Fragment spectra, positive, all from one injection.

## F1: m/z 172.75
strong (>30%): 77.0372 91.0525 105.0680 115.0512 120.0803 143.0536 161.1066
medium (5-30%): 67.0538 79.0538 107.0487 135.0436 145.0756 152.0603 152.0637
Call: No confident match or formula. Elutes at 827 s.

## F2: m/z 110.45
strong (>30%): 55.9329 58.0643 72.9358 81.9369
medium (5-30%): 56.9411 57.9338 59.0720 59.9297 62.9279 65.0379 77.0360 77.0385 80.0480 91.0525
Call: Unassigned. Elutes at 827 s.

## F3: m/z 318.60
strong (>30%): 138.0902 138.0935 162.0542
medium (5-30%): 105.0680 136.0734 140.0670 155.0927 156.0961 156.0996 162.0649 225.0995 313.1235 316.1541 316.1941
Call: No annotation. Elutes at 826 s.

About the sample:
Source given for the study: Water
Preparation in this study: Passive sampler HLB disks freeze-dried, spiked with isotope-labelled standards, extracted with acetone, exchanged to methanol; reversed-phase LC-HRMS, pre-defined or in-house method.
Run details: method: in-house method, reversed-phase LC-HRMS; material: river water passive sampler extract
Tags: Network
